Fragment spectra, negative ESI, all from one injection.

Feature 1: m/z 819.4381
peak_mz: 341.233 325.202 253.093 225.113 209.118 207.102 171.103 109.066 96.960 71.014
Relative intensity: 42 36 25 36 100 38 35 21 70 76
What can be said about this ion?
Peaks explained: 341.233 C19H33O5-, 209.118 C12H17O3-, 207.102 C12H15O3-, 71.014 C3H3O2-. Best ion formula, uncertain: C40H67O17-. Estimated probability 0.59. Collision energy 27.5.

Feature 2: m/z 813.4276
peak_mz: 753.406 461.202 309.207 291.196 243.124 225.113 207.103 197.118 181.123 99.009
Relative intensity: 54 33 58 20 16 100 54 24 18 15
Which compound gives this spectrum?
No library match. No confident formula. Low-mass fragments fit 99.009 C4H3O3-. Collision energy 27.5.

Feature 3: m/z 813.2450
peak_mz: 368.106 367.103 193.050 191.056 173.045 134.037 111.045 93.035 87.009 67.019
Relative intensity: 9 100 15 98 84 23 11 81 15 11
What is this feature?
Assigned ions: 191.056 C7H11O6-, 173.045 C7H9O5-. Best ion formula, uncertain: C36H45O21-. Estimated probability 0.51. Collision energy 27.5.

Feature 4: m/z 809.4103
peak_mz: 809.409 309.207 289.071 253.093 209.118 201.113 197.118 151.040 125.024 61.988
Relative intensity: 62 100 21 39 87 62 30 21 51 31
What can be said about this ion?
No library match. No confident formula. Low-mass fragments fit 125.024 C6H5O3-. Collision energy 27.5.

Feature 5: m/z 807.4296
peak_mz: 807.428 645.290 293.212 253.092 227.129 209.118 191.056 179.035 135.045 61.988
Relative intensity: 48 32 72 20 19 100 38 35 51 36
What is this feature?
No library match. No confident formula. Collision energy 27.5.

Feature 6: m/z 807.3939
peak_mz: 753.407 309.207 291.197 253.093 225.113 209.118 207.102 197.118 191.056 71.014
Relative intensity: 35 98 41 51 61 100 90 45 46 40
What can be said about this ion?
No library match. No confident formula. Low-mass fragments fit 71.014 C3H3O2-. Collision energy 27.5.

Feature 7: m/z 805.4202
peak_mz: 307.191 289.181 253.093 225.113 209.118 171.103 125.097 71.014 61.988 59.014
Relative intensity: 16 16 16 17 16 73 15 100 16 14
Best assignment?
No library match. No confident formula. Low-mass fragments fit 125.097 C8H13O-, 71.014 C3H3O2-, 59.014 C2H3O2-. Collision energy 27.5.

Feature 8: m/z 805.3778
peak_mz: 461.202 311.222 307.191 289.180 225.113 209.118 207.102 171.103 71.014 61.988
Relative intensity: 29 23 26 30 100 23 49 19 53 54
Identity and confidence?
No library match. No confident formula. Low-mass fragments fit 171.103 C9H15O3-, 71.014 C3H3O2-. Collision energy 27.5.

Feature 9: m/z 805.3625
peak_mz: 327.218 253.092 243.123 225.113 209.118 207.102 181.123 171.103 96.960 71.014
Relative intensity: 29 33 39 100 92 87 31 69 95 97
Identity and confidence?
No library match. No confident formula. Low-mass fragments fit 171.103 C9H15O3-, 71.014 C3H3O2-. Collision energy 27.5.

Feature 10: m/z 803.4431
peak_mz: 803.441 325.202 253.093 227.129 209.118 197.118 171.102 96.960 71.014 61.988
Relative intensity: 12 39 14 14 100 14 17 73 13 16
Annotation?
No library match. No confident formula. Low-mass fragments fit 71.014 C3H3O2-. Collision energy 27.5.

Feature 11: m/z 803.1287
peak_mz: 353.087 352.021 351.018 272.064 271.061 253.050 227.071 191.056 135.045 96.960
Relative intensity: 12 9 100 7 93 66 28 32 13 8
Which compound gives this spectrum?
Best ion formula, uncertain: C39H31O17S-. Estimated probability 0.61. Collision energy 27.5.

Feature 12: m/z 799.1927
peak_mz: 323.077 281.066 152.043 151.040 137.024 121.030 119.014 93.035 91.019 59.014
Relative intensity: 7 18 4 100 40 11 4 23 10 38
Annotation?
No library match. No confident formula. Low-mass fragments fit 151.040 C8H7O3-, 93.035 C6H5O-, 59.014 C2H3O2-. Collision energy 27.5.

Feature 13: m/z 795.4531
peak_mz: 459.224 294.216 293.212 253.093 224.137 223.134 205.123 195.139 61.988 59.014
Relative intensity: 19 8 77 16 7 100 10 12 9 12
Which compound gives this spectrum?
Best ion formula, uncertain: C42H67O14-. Estimated probability 0.63. Collision energy 27.5.

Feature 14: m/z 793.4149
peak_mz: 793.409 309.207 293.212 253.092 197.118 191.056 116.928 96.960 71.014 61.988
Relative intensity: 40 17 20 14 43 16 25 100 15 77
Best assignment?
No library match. No confident formula. Low-mass fragments fit 71.014 C3H3O2-. Collision energy 27.5.

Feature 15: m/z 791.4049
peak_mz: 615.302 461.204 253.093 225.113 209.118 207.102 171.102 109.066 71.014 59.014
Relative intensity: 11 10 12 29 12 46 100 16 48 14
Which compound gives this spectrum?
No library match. No confident formula. Low-mass fragments fit 109.066 C7H9O-, 71.014 C3H3O2-, 59.014 C2H3O2-. Collision energy 27.5.

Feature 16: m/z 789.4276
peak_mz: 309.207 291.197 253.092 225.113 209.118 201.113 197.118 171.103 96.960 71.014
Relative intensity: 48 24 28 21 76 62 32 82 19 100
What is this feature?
Likely formula C39H66O16 ([M-H]-, ion C39H65O16-). Estimated probability 0.80. Collision energy 27.5.

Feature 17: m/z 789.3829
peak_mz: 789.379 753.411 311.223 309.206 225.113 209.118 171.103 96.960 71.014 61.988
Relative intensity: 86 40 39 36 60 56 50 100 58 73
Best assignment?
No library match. No confident formula. Low-mass fragments fit 171.103 C9H15O3-, 71.014 C3H3O2-. Collision energy 27.5.

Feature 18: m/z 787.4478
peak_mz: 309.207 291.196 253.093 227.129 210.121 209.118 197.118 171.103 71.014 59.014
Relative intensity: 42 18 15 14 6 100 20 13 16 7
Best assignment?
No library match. No confident formula. Low-mass fragments fit 171.103 C9H15O3-, 71.014 C3H3O2-, 59.014 C2H3O2-. Collision energy 27.5.

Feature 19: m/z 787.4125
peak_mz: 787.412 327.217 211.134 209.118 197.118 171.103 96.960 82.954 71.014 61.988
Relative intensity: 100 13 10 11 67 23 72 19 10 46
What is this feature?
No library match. No confident formula. Low-mass fragments fit 171.103 C9H15O3-, 71.014 C3H3O2-. Collision energy 27.5.

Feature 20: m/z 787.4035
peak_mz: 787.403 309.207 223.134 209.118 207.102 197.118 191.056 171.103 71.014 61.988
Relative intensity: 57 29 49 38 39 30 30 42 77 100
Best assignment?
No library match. No confident formula. Low-mass fragments fit 171.103 C9H15O3-, 71.014 C3H3O2-. Collision energy 27.5.

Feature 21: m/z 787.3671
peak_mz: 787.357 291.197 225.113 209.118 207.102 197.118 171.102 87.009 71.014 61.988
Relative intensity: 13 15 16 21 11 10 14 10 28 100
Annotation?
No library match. No confident formula. Low-mass fragments fit 87.009 C3H3O3-, 71.014 C3H3O2-. Collision energy 27.5.

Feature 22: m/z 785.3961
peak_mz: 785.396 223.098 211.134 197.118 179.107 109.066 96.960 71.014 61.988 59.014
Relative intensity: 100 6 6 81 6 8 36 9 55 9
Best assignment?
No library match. No confident formula. Low-mass fragments fit 109.066 C7H9O-, 71.014 C3H3O2-, 59.014 C2H3O2-. Collision energy 27.5.

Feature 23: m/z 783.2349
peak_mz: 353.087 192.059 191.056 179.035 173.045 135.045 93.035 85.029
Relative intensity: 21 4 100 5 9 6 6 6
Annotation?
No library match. No confident formula. Low-mass fragments fit 93.035 C6H5O-, 85.029 C4H5O2-. Collision energy 27.5.

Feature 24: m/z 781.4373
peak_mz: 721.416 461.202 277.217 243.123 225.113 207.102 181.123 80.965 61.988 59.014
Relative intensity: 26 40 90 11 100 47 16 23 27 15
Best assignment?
Best ion formula, uncertain: C41H65O14-. Estimated probability 0.58. Collision energy 27.5.

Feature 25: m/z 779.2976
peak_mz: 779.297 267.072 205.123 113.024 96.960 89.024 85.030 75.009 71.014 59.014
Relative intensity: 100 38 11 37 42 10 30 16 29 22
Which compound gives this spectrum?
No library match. No confident formula. Low-mass fragments fit 113.024 C5H5O3-, 85.030 C4H5O2-, 75.009 C2H3O3-, 71.014 C3H3O2-, 59.014 C2H3O2-. Collision energy 27.5.

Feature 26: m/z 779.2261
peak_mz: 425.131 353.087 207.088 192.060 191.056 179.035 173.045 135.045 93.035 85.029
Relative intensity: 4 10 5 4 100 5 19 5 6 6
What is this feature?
Best ion formula, uncertain: C32H43O22-. Estimated probability 0.51. Collision energy 27.5.

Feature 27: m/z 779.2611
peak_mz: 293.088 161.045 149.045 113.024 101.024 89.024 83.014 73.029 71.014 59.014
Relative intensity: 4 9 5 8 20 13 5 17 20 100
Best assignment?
Best ion formula, uncertain: C33H47O21-. Estimated probability 0.57. Collision energy 27.5.

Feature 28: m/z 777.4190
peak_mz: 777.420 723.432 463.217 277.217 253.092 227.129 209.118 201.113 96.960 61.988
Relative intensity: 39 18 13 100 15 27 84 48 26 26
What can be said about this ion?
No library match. No confident formula. Collision energy 27.5.

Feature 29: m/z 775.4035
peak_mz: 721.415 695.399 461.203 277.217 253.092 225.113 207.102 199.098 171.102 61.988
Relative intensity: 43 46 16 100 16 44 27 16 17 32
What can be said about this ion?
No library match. No confident formula. Collision energy 27.5.

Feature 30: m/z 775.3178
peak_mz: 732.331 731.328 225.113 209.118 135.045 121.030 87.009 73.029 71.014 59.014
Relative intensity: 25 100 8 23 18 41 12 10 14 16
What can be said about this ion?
Peaks explained: 731.328 C38H51O14-, 209.118 C12H17O3-, 135.045 C8H7O2-, 121.030 C7H5O2-, 71.014 C3H3O2-, 59.014 C2H3O2-. Best ion formula, uncertain: C39H51O16-. Estimated probability 0.59. Collision energy 27.5.

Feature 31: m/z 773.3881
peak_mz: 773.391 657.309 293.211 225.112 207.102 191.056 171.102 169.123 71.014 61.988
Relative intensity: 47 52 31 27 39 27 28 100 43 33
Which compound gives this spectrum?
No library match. No confident formula. Low-mass fragments fit 169.123 C10H17O2-, 71.014 C3H3O2-. Collision energy 27.5.

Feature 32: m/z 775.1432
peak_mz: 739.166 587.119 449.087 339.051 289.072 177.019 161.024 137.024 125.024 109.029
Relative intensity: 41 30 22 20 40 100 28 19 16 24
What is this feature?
Assigned ions: 739.166 C39H31O15-, 177.019 C9H5O4-. Best ion formula, uncertain: C39H32ClO15-. Estimated probability 0.58. Collision energy 27.5.
Ranked candidates for C39H32O15 [M+Cl]-: cinchonain IIa, O=C1CC(c2ccc(O)c(O)c2)c2c(cc(O)c3c2OC(c2ccc(O)c(O)c2)C(O)C3c2c(O)cc(O)c3c2OC(c2ccc(O)c(O)c2)C(O)C3)O1: 0.43; other: 0.57

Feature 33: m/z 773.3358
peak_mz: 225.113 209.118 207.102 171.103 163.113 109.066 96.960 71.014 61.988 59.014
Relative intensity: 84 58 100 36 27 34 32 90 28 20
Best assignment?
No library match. No confident formula. Low-mass fragments fit 171.103 C9H15O3-, 163.113 C11H15O-, 109.066 C7H9O-, 71.014 C3H3O2-, 59.014 C2H3O2-. Collision energy 27.5.

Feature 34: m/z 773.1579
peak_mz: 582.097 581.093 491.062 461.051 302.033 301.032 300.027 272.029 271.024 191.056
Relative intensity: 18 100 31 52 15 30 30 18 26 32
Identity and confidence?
Fragment formulas: 581.093 C28H21O14-, 461.051 C24H13O10-. Likely formula C35H34O20 ([M-H]-, ion C35H33O20-). Estimated probability 0.78. Collision energy 27.5.

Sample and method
Species named by the depositors: Coffea arabica
Mass spectrometer: Q Exactive
Data set: Reference metabolome of Coffea arabica, several tissues, redundant spectra removed
